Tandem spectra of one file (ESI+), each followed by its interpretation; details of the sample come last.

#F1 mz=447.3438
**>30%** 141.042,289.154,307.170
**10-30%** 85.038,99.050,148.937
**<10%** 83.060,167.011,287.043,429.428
Ion formula probably C28H47O4+. A better scan would help confirm this. Much of the strong signal is not assigned to this ion. Eluted at 3106 s.

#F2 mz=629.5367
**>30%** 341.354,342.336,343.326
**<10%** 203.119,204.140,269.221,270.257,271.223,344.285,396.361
Ion formula probably C41H71O4+. The selected precursor is its M+2 isotope peak. Eluted at 3014 s.

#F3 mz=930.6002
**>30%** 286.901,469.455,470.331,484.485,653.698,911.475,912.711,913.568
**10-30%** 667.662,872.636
Ion formula probably C49H89NO13P+. Eluted at 3038 s.

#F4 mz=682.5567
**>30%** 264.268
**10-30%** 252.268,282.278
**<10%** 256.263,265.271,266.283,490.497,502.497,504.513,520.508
Probably HexCer 34:1;O2, C40H77NO8, as [M+H-H2O]+. Confidence 0.81. Eluted at 3145 s.
Assigned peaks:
252.268 = C17H34N+
264.268 = C18H34N+
282.278 = C18H36NO+
504.513 = C34H66NO+

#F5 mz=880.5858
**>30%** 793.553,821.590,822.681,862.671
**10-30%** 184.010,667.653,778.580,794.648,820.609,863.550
Ion formula probably C45H87NO13P+. A better scan would help confirm this. Eluted at 3028 s.

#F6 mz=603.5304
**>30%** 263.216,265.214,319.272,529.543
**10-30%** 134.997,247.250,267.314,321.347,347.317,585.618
The ion is C39H71O4+. A better scan would help confirm this. Eluted at 3015 s.

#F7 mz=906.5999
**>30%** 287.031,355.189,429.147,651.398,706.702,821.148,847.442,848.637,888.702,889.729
Ion formula probably C47H89NO13P+. Much of the strong signal is not assigned to this ion. Eluted at 3090 s.

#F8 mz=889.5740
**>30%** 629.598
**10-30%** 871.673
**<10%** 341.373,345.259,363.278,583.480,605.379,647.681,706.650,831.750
Ion C47H86O13P+, likely [M+H]+ of C47H85O13P; structure open. Likely class: Glycerophospholipids. A better scan would help confirm this. Confidence 0.90. Eluted at 3097 s.
Assigned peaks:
605.379 = C31H58O9P+

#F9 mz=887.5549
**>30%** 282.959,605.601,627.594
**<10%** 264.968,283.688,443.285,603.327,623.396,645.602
Probably PI 36:1, C45H85O13P, as [M+Na]+. A better scan would help confirm this. Confidence 0.74. Eluted at 3182 s.
Assigned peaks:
645.602 = C39H81O6+

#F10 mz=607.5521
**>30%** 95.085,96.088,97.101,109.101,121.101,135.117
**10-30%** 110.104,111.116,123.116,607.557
Small ions: 135.117 C10H15+, 123.116 C9H15+, 121.101 C9H13+, 111.116 C8H15+, 109.101 C8H13+, 97.101 C7H13+, 95.085 C7H11+. Ranked ion formulas (unconfirmed): C41H71N2O+, score 0.17. Eluted at 3171 s.

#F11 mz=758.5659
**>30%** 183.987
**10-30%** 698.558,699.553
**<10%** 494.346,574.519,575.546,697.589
The ion is C42H81NO8P+. Eluted at 3134 s.

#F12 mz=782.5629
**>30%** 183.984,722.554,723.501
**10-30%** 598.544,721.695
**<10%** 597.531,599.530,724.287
Ion formula probably C44H81NO8P+. A better scan would help confirm this. Eluted at 3150 s.

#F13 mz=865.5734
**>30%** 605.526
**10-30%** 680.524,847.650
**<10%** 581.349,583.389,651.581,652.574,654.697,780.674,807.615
Probably PI 36:1, C45H85O13P, as [M+H]+. Another ion of the same compound would help confirm this. Confidence 0.75. Eluted at 3179 s.
Assigned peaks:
651.581 = C41H80O3P+
680.524 = C44H73O3P+•

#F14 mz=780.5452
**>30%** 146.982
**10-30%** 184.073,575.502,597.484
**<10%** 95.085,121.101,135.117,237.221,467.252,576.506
Ion C42H80NNaO8P+, likely [M+Na]+ of C42H80NO8P; structure open. Likely class: Glycerophospholipids. Confidence 0.81. Eluted at 3153 s.
Assigned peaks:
95.085 = C7H11+
121.101 = C9H13+
135.117 = C10H15+
146.982 = C2H5NaO4P+
237.221 = C16H29O+
467.252 = C23H41NaO6P+

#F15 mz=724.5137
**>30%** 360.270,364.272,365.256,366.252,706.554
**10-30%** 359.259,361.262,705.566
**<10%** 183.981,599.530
Ion formula probably C41H73NO7P+. The selected precursor is its M+2 isotope peak. Confidence 0.72. Eluted at 3201 s.

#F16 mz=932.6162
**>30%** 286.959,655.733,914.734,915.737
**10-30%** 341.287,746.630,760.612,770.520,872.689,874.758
Ion formula probably C49H91NO13P+. A better scan would help confirm this. Eluted at 3167 s.

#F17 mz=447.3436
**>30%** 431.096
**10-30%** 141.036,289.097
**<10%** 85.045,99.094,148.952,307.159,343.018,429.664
Ion formula probably C28H47O4+. A better scan would help confirm this. Much of the strong signal is not assigned to this ion. Eluted at 3043 s.

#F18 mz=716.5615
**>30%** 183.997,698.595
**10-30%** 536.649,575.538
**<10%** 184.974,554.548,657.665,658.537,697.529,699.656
Ion formula probably C40H78NO9+. A better scan would help confirm this. Much of the strong signal is not assigned to this ion. Eluted at 3067 s.

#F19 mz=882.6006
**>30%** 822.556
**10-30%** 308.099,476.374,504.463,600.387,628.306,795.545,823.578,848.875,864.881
Ion formula probably C45H89NO13P+. Another ion of the same compound would help confirm this. Confidence 0.70. Eluted at 3164 s.
Assigned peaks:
476.374 = C29H50NO4+
504.463 = C29H62NO5+
600.387 = C28H59NO10P+
628.306 = C27H51NO13P+

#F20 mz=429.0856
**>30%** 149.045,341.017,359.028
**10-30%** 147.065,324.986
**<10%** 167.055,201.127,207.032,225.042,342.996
Reads as siloxane background ion. Confidence 0.95. Eluted at 3035 s.

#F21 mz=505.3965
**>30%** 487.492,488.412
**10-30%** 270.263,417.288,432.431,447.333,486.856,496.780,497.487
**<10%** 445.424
The ion is C30H53N2O4+. A better scan would help confirm this. Much of the strong signal is not assigned to this ion. Eluted at 3077 s.

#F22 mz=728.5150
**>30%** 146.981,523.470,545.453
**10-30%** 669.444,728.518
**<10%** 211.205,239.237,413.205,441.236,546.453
Ion C38H76NNaO8P+, likely [M+Na]+ of C38H76NO8P; structure open. Likely class: Glycerophospholipids. Confidence 0.90. Eluted at 3064 s.
Assigned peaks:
146.981 = C2H5NaO4P+
669.444 = C35H67NaO8P+
728.518 = C38H76NNaO8P+ (precursor)

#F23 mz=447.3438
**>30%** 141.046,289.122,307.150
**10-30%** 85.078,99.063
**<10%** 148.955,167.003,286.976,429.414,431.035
Ion formula probably C28H47O4+. A better scan would help confirm this. Much of the strong signal is not assigned to this ion. Eluted at 3171 s.

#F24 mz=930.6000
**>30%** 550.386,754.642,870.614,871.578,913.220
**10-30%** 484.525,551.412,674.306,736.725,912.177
Ion formula probably C49H89NO13P+. A better scan would help confirm this. Eluted at 3129 s.

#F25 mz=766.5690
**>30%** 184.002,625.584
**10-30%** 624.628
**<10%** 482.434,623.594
Ion formula probably C44H81NO7P+. Confidence 0.72. Eluted at 3174 s.
Assigned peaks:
623.594 = C40H79O4+

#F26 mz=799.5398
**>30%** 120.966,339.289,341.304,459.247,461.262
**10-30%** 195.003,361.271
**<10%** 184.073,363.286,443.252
Ion formula probably C42H81NaO10P+. Eluted at 3101 s.
Assigned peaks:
195.003 = C3H9NaO6P+
339.289 = C21H39O3+
341.304 = C21H41O3+
361.271 = C21H38NaO3+
363.286 = C21H40NaO3+
459.247 = C21H41NaO7P+
461.262 = C21H43NaO7P+

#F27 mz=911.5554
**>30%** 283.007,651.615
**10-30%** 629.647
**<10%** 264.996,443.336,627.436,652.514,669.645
Ion formula probably C47H85NaO13P+. A better scan would help confirm this. Eluted at 3096 s.

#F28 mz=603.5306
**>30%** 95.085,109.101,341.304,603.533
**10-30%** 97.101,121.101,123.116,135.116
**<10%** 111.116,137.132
Ion C39H71O4+, likely [M+H-H2O]+ of C39H72O5; structure open. Likely class: Glycerolipids. Confidence 0.89. Eluted at 3079 s.
Assigned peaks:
95.085 = C7H11+
97.101 = C7H13+
109.101 = C8H13+
111.116 = C8H15+
121.101 = C9H13+
123.116 = C9H15+
135.116 = C10H15+
137.132 = C10H17+
341.304 = C21H41O3+
603.533 = C39H71O4+ (precursor)

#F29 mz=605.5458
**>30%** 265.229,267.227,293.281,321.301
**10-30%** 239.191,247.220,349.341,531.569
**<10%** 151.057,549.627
The ion is C39H73O4+. A better scan would help confirm this. Eluted at 3157 s.

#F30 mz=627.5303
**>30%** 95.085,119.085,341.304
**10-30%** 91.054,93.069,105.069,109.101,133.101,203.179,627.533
Ion formula probably C41H71O4+. Eluted at 3072 s.
Assigned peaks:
91.054 = C7H7+
93.069 = C7H9+
95.085 = C7H11+
105.069 = C8H9+
109.101 = C8H13+
119.085 = C9H11+
133.101 = C10H13+
203.179 = C15H23+
341.304 = C21H41O3+
627.533 = C41H71O4+ (precursor)

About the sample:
Organism: Homo sapiens
Acquired on: LTQ Orbitrap Velos
Sample: time: 18 hours; treatment: mock infection; method: lipidomics, positive mode; material: Calu-3 2B4 cells
Title: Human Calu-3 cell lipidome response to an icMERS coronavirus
